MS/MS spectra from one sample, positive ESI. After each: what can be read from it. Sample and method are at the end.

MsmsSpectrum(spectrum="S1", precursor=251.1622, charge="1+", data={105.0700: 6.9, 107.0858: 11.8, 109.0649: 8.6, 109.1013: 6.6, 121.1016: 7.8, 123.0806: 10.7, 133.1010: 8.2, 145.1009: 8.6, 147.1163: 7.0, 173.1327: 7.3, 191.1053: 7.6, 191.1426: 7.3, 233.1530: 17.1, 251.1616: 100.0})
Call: By mass alone: 147.1163 C11H15+, 145.1009 C11H13+, 133.1010 C10H13+. Formula: undetermined. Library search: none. RT = 202 s

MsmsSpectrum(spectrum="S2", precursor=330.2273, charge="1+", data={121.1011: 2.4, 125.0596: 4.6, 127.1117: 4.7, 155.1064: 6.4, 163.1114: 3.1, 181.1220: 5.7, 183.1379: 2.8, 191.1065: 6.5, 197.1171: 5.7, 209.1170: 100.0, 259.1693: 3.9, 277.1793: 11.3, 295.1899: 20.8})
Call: By mass alone: 155.1064 C9H15O2+. Formula: undetermined. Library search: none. RT = 200 s

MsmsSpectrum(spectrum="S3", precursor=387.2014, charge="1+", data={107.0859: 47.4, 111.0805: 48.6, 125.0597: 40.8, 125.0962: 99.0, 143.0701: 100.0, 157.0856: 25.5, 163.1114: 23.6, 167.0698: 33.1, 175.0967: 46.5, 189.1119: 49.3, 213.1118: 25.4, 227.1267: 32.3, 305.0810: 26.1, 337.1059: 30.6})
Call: By mass alone: 143.0701 C7H11O3+, 125.0962 C8H13O+, 111.0805 C7H11O+. Formula: undetermined. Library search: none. RT = 202 s

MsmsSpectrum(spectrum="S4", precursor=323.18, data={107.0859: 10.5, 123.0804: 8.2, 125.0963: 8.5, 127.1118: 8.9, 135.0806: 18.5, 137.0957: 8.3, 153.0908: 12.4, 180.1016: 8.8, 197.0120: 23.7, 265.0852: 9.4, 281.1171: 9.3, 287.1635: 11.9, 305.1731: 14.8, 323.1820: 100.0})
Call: By mass alone: 135.0806 C9H11O+, 127.1118 C8H15O+, 107.0859 C8H11+. Formula: undetermined. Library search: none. RT = 200 s

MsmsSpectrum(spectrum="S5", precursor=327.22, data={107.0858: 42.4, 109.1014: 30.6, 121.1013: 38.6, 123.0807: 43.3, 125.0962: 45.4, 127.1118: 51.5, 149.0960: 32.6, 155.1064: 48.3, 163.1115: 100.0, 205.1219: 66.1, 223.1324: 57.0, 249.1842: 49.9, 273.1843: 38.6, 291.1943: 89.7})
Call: By mass alone: 163.1115 C11H15O+, 127.1118 C8H15O+, 125.0962 C8H13O+. Formula: undetermined. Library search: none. RT = 206 s

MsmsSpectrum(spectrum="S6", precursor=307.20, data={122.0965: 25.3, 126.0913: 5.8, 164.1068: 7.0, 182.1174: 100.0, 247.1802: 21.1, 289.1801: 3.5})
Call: By mass alone: 164.1068 C10H14NO+, 126.0913 C7H12NO+, 122.0965 C8H12N+. Formula: undetermined. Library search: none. RT = 203 s

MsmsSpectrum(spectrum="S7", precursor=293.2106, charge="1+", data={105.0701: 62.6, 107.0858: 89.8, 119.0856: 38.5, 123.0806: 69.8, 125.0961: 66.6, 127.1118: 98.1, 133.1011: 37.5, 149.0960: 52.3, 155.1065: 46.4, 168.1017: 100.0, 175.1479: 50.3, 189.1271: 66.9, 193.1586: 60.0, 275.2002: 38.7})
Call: By mass alone: 127.1118 C8H15O+, 123.0806 C8H11O+, 107.0858 C8H11+. Formula: undetermined. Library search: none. RT = 201 s

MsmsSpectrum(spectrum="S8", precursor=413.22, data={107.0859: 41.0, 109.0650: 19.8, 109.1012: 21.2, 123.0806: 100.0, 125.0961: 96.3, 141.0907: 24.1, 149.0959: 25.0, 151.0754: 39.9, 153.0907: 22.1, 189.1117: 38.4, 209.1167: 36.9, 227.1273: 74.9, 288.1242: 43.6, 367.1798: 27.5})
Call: By mass alone: 125.0961 C8H13O+, 123.0806 C8H11O+, 107.0859 C8H11+. Formula: undetermined. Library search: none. RT = 207 s

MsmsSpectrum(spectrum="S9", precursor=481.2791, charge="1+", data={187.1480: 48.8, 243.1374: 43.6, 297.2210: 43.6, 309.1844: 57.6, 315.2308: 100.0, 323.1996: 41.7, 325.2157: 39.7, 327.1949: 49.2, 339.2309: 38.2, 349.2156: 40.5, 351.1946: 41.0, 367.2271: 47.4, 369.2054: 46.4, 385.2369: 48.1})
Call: Formula: undetermined. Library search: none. RT = 200 s

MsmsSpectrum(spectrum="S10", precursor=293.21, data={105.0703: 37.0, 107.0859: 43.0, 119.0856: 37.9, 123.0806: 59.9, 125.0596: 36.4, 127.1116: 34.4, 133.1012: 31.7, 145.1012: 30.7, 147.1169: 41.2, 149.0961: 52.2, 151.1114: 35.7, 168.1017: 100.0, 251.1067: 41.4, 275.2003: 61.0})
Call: By mass alone: 149.0961 C10H13O+, 123.0806 C8H11O+, 107.0859 C8H11+. Formula: undetermined. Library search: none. RT = 207 s

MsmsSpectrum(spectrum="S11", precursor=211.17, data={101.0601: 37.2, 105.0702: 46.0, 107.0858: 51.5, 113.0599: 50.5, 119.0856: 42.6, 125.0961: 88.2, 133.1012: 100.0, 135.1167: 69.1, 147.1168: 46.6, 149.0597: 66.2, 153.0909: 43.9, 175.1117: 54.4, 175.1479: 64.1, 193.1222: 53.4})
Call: By mass alone: 135.1167 C10H15+, 125.0961 C8H13O+, 107.0858 C8H11+. Formula: undetermined. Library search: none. RT = 203 s

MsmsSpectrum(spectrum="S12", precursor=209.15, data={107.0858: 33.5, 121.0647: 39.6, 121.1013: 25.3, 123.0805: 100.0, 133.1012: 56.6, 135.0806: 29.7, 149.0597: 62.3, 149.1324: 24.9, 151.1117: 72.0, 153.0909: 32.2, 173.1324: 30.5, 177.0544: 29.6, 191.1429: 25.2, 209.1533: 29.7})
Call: Formula: undetermined. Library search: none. RT = 210 s

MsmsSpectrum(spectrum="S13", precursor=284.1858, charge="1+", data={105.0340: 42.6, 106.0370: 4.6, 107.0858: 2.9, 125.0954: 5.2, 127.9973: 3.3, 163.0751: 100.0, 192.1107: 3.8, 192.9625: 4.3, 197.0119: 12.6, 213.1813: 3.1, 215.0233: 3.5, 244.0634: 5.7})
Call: Formula: undetermined. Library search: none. RT = 209 s

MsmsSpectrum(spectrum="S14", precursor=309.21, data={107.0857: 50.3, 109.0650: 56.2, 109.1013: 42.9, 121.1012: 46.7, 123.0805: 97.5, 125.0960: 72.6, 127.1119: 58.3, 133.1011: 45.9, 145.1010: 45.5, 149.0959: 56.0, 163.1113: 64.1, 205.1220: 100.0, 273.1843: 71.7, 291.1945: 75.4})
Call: By mass alone: 133.1011 C10H13+, 109.0650 C7H9O+, 107.0857 C8H11+. Formula: undetermined. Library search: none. RT = 200 s

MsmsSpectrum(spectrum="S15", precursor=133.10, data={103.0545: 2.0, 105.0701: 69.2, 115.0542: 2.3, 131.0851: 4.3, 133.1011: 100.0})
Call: By mass alone: 131.0851 C10H11+, 105.0701 C8H9+. Formula: undetermined. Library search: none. RT = 205 s

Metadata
Listed for the study as a whole: Homo sapiens, Felis catus
Mass spectrometer: qExactive
Preparation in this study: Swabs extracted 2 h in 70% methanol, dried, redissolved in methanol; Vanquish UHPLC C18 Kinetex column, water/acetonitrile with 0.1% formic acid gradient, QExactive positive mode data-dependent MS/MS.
Extract: 70% methanol swab extract
Method: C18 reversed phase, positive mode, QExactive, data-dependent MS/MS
Study: Fermentation Festival Samples GNPS
Tags: Fermentation
